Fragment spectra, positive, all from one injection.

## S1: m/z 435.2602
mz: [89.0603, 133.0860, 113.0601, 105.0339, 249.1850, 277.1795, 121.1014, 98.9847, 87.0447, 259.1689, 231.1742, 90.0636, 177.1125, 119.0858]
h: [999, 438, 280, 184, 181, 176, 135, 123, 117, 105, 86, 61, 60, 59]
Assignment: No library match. No formula scored well. By mass alone: 121.1014 C9H13+, 119.0858 C9H11+, 113.0601 C6H9O2+, 89.0603 C4H9O2+, 87.0447 C4H7O2+. Observed at 11.3 min.

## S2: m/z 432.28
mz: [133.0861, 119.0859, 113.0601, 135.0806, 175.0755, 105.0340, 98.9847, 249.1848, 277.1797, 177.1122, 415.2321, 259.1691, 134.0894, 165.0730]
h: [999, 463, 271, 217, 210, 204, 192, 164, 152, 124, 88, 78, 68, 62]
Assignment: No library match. No formula scored well. By mass alone: 119.0859 C9H11+, 113.0601 C6H9O2+. Observed at 11.3 min.

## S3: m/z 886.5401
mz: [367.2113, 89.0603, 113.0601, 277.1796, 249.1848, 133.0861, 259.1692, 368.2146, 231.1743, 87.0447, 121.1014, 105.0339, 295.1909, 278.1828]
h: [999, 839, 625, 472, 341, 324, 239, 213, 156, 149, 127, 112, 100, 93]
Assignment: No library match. No formula scored well. By mass alone: 121.1014 C9H13+, 113.0601 C6H9O2+, 89.0603 C4H9O2+, 87.0447 C4H7O2+. Observed at 11.3 min.

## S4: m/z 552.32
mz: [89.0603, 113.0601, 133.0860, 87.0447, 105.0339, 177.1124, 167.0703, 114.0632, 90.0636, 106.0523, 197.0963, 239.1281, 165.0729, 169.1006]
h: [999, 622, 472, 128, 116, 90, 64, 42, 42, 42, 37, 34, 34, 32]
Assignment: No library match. No formula scored well. By mass alone: 113.0601 C6H9O2+, 89.0603 C4H9O2+, 87.0447 C4H7O2+. Observed at 11.3 min.

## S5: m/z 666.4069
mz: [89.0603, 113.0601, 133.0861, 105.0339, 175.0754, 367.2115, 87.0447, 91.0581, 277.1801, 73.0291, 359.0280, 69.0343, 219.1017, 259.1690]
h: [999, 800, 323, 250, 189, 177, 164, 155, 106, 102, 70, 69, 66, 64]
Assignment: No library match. No formula scored well. By mass alone: 113.0601 C6H9O2+, 89.0603 C4H9O2+, 87.0447 C4H7O2+, 73.0291 C3H5O2+, 69.0343 C4H5O+. Observed at 11.4 min.

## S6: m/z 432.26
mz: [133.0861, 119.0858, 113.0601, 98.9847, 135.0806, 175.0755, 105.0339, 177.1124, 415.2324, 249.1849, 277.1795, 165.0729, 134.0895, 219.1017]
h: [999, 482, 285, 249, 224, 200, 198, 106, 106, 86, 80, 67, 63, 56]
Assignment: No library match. No formula scored well. By mass alone: 119.0858 C9H11+, 113.0601 C6H9O2+. Observed at 11.4 min.

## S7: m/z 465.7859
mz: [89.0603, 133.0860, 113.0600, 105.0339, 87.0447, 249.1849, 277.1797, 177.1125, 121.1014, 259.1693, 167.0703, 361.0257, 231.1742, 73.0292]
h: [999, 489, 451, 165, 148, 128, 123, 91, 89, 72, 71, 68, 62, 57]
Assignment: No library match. No formula scored well. By mass alone: 121.1014 C9H13+, 113.0600 C6H9O2+, 89.0603 C4H9O2+, 87.0447 C4H7O2+, 73.0292 C3H5O2+. Observed at 11.4 min.

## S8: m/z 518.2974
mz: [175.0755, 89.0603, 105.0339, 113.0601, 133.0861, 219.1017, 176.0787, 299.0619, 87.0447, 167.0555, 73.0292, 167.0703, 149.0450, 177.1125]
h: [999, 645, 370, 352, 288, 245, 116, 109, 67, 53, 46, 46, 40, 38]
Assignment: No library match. No formula scored well. By mass alone: 113.0601 C6H9O2+, 89.0603 C4H9O2+, 87.0447 C4H7O2+. Observed at 11.4 min.

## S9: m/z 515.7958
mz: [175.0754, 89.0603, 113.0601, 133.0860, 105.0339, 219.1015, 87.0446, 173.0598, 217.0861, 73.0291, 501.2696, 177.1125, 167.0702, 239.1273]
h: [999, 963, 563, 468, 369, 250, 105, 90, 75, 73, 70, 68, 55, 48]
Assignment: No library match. No formula scored well. By mass alone: 113.0601 C6H9O2+, 89.0603 C4H9O2+, 87.0446 C4H7O2+, 73.0291 C3H5O2+. Observed at 11.4 min.

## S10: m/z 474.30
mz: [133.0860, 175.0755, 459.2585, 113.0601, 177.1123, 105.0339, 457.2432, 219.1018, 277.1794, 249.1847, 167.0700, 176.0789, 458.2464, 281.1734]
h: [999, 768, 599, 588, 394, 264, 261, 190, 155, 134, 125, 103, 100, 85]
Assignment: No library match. No formula scored well. By mass alone: 113.0601 C6H9O2+. Observed at 11.4 min.

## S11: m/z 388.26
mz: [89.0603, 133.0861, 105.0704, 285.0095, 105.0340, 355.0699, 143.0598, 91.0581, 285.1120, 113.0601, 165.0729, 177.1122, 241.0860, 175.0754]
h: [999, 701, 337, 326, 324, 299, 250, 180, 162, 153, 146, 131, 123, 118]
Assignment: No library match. No formula scored well. By mass alone: 113.0601 C6H9O2+, 105.0704 C8H9+, 89.0603 C4H9O2+. Observed at 11.4 min.

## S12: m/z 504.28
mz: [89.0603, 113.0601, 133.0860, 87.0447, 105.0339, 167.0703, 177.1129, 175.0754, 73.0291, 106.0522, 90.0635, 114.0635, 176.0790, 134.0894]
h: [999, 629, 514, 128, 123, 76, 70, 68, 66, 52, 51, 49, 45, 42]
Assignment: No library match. No formula scored well. By mass alone: 113.0601 C6H9O2+, 89.0603 C4H9O2+, 87.0447 C4H7O2+, 73.0291 C3H5O2+. Observed at 11.4 min.

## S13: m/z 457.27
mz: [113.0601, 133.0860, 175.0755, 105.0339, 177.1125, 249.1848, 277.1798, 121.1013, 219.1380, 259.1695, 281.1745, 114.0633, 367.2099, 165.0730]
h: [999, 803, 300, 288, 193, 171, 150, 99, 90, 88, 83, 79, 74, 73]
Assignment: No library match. No formula scored well. By mass alone: 121.1013 C9H13+, 113.0601 C6H9O2+. Observed at 11.4 min.

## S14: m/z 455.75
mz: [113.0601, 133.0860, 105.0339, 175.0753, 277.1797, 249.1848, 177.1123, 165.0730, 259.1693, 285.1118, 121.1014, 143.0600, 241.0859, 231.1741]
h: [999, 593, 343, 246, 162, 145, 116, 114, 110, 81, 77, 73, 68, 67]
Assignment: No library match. No formula scored well. By mass alone: 121.1014 C9H13+, 113.0601 C6H9O2+. Observed at 11.4 min.

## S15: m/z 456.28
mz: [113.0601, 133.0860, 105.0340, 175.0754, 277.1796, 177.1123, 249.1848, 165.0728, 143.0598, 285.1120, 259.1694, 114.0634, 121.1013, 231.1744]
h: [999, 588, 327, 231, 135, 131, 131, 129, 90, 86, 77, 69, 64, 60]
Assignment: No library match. No formula scored well. By mass alone: 121.1013 C9H13+, 113.0601 C6H9O2+. Observed at 11.4 min.

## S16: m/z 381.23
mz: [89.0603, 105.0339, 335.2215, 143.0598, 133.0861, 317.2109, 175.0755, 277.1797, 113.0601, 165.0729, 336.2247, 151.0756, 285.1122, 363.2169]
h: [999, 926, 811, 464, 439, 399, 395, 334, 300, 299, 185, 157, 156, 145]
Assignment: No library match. No formula scored well. By mass alone: 113.0601 C6H9O2+, 89.0603 C4H9O2+. Observed at 11.5 min.

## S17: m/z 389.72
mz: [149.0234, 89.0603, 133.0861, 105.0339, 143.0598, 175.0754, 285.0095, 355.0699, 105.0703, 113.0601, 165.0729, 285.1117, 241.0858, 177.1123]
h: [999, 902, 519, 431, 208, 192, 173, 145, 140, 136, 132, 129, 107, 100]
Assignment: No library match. No formula scored well. By mass alone: 113.0601 C6H9O2+, 105.0703 C8H9+, 89.0603 C4H9O2+. Observed at 11.5 min.

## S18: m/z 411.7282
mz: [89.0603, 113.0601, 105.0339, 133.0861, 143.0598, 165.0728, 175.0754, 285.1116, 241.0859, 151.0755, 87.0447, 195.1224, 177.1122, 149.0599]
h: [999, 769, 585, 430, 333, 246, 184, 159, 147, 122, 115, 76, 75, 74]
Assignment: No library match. No formula scored well. By mass alone: 113.0601 C6H9O2+, 89.0603 C4H9O2+, 87.0447 C4H7O2+. Observed at 11.5 min.

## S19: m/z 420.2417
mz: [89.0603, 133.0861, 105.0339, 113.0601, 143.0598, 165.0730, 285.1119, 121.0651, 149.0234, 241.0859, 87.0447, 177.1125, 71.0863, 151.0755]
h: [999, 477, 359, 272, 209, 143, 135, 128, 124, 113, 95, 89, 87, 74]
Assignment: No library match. No formula scored well. By mass alone: 121.0651 C8H9O+, 113.0601 C6H9O2+, 89.0603 C4H9O2+, 87.0447 C4H7O2+, 71.0863 C5H11+. Observed at 11.5 min.

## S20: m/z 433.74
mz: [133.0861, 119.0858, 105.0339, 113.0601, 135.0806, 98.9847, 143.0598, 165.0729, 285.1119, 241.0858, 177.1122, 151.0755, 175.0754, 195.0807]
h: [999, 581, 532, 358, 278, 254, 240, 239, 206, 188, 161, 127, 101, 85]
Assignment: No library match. No formula scored well. By mass alone: 119.0858 C9H11+, 113.0601 C6H9O2+. Observed at 11.5 min.

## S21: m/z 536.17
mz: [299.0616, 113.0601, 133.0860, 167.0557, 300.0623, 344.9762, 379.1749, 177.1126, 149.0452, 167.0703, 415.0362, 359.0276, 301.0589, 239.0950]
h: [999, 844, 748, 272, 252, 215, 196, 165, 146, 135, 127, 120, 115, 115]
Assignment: Likely siloxane background ion. A better scan would help confirm this. Confidence 0.93. Observed at 11.5 min.

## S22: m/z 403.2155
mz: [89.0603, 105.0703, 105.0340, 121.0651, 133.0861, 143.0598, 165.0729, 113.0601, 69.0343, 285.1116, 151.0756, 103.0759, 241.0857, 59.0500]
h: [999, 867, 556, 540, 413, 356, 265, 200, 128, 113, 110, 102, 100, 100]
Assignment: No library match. No formula scored well. By mass alone: 121.0651 C8H9O+, 113.0601 C6H9O2+, 105.0703 C8H9+, 103.0759 C5H11O2+, 89.0603 C4H9O2+, 69.0343 C4H5O+, 59.0500 C3H7O+. Observed at 11.5 min.

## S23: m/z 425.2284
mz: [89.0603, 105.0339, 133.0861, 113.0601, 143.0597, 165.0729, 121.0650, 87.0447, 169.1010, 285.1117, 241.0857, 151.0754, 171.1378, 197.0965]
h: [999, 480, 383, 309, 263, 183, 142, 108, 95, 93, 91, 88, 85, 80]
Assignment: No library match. No formula scored well. By mass alone: 121.0650 C8H9O+, 113.0601 C6H9O2+, 89.0603 C4H9O2+, 87.0447 C4H7O2+. Observed at 11.5 min.

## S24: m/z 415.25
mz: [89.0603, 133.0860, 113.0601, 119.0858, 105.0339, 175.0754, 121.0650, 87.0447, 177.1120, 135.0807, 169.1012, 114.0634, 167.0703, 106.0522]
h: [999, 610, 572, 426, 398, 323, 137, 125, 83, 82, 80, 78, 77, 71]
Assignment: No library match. No formula scored well. By mass alone: 121.0650 C8H9O+, 119.0858 C9H11+, 113.0601 C6H9O2+, 89.0603 C4H9O2+, 87.0447 C4H7O2+. Observed at 11.5 min.

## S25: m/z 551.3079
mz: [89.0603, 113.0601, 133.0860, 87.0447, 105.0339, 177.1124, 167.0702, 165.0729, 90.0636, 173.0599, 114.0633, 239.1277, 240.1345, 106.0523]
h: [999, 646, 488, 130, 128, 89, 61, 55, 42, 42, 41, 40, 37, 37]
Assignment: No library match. No formula scored well. By mass alone: 113.0601 C6H9O2+, 89.0603 C4H9O2+, 87.0447 C4H7O2+. Observed at 11.5 min.

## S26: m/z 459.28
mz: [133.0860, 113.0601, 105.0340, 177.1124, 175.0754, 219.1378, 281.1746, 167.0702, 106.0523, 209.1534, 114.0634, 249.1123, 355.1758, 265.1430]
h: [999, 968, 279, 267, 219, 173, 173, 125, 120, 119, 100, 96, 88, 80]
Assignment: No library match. No formula scored well. By mass alone: 113.0601 C6H9O2+. Observed at 11.5 min.

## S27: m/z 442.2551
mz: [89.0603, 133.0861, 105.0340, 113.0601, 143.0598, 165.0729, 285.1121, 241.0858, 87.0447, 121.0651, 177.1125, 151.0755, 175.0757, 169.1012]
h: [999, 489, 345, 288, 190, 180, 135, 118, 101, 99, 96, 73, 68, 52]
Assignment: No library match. No formula scored well. By mass alone: 121.0651 C8H9O+, 113.0601 C6H9O2+, 89.0603 C4H9O2+, 87.0447 C4H7O2+. Observed at 11.5 min.

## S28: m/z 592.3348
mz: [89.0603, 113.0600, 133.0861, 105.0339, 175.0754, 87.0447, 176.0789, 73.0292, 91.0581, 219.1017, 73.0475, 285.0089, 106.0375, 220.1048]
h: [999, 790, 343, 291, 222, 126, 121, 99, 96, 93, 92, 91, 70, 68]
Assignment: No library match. No formula scored well. By mass alone: 113.0600 C6H9O2+, 89.0603 C4H9O2+, 87.0447 C4H7O2+, 73.0292 C3H5O2+. Observed at 11.5 min.

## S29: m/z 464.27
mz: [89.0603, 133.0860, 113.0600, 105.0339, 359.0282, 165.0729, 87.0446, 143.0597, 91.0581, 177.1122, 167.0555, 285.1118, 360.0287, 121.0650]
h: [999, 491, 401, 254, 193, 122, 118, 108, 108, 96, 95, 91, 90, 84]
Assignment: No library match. No formula scored well. By mass alone: 121.0650 C8H9O+, 113.0600 C6H9O2+, 89.0603 C4H9O2+, 87.0446 C4H7O2+. Observed at 11.5 min.

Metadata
Sample origin: Theonella swinhoei
MS platform: Q Exactive
Preparation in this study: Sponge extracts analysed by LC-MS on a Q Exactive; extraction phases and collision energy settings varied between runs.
Data set: Theonella swinhoei (white chemotype)
